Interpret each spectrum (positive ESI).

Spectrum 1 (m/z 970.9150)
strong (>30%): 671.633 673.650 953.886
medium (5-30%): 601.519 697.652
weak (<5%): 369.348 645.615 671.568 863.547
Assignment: Neutral losses: NH3 to 953.886. No formula scored well. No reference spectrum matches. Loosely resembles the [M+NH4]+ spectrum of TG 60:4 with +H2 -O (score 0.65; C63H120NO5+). It comes off at 11.6 min.

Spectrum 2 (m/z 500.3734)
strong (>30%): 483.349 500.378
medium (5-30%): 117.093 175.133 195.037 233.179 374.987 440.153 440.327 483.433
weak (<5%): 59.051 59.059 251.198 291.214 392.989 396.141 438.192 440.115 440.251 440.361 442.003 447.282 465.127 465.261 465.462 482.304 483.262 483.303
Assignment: Neutral losses: NH3 to 483.349. Small ions: 117.093 C6H13O2+. Ranked ion formulas (unconfirmed): C31H50NO4+, score 0.43. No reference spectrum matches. It comes off at 11.7 min.

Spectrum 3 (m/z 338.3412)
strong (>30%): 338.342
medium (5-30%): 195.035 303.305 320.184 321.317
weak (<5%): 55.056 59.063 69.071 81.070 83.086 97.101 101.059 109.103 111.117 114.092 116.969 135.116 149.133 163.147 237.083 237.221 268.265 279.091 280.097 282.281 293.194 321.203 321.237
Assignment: Neutral losses: NH3 to 321.317, H2O + NH3 to 303.305. Fragment formulas: 321.317 C22H41O+, 303.305 C22H39+, 135.116 C10H15+, 69.071 C5H9+. Composition C22H44NO+; not identified further. It comes off at 12.1 min.

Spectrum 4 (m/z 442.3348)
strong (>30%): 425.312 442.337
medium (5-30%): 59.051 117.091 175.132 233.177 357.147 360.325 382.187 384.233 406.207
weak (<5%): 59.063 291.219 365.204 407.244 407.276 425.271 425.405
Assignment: Neutral losses: NH3 to 425.312. Tentatively PPG (7), CC(O)COC(C)COC(C)COC(C)COC(C)COC(C)COC(C)CO or a related isomer (C21H44O8, [M+NH4]+). Likely class: Organooxygen compounds. This scan alone may not settle the call. It comes off at 12.5 min.
Candidates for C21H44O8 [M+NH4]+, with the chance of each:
  PPG (7), CC(O)COC(C)COC(C)COC(C)COC(C)COC(C)COC(C)CO, p=0.34
  CC(O)COCC(C)OCC(C)OCC(C)OCC(C)OCC(C)OCC(C)O, p=0.06
  OCCCOCCCOCCCOCCCOCCCOCCCOCCCO, p=0.05
  not listed, p=0.55

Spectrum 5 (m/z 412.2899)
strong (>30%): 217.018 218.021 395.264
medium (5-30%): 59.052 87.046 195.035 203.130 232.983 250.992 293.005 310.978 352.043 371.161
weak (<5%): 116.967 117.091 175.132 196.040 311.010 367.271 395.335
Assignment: Neutral losses: NH3 to 395.264. Small ions: 87.046 C4H7O2+. No formula scored well. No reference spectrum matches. It comes off at 12.6 min.

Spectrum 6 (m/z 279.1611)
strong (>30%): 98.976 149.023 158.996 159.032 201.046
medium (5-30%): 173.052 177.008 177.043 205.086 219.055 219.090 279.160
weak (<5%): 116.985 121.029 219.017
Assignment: Probably not a sample metabolite as such: calcium adduct ion, CaC13H28O2Na+. It comes off at 12.6 min.

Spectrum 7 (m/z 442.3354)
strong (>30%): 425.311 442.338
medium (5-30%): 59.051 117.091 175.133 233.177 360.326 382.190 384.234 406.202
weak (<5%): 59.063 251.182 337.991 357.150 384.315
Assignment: Neutral losses: NH3 to 425.311. Ranked ion formulas (unconfirmed): C25H48NO3S+, score 0.63. If right, neutral C25H47NO3S, [M+H]+. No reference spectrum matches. It comes off at 13.5 min.

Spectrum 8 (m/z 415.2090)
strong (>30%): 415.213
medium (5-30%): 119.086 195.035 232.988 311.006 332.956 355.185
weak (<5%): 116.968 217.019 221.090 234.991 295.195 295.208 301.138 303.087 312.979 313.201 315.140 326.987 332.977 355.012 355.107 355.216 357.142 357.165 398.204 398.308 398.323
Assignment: Tentative composition C22H32NaO6+. It comes off at 15.9 min.

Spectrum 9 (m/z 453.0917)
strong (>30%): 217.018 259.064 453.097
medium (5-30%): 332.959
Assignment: Ranked ion formulas (unconfirmed): C18H23NaO10P+, score 0.26. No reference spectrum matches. It comes off at 15.9 min.

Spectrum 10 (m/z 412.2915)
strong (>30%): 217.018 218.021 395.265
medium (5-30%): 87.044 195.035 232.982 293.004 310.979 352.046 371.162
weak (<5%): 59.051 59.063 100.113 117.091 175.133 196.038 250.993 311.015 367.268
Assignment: Neutral losses: NH3 to 395.265. Small ions: 87.044 C4H7O2+. No formula scored well. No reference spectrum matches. It comes off at 17.4 min.

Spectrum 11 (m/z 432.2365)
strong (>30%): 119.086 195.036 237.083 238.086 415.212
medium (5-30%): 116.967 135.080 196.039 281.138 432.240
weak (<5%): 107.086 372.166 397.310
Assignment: Neutral losses: NH3 to 415.212. Tentative composition C24H34NO6+. This spectrum alone may not be enough to confirm it. It comes off at 17.6 min.

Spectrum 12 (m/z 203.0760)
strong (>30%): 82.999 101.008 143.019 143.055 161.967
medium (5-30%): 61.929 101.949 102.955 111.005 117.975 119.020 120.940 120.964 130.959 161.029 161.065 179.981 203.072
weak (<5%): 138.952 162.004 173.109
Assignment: Neutral losses: C2H2O to 161.065, C2H4O2 to 143.055. No formula scored well. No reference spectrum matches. It comes off at 17.8 min.

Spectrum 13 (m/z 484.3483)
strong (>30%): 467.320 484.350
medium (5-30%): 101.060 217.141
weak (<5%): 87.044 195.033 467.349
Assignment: No formula scored well. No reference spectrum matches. It comes off at 18.0 min.

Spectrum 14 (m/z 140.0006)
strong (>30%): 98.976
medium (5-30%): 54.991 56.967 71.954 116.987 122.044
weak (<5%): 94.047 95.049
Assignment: Reads as inorganic or metal-containing ion. It comes off at 18.1 min.

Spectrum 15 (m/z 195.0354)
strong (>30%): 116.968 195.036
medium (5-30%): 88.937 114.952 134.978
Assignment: Reads as inorganic or metal-containing ion. It comes off at 18.3 min.

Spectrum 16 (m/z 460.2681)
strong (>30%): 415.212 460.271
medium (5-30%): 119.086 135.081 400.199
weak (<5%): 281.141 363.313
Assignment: Neutral losses: C2H7N to 415.212. Tentative composition C26H38NO6+. It comes off at 18.4 min.

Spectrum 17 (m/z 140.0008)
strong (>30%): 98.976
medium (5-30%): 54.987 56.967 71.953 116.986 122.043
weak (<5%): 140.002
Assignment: Reads as inorganic or metal-containing ion. It comes off at 19.7 min.

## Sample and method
Sample origin: Homo sapiens
Time: baseline
Treatment: before aromatase inhibitor therapy
Material: serum
Clinical group: no significant arthralgia, stayed on therapy
Method: positive mode
Study: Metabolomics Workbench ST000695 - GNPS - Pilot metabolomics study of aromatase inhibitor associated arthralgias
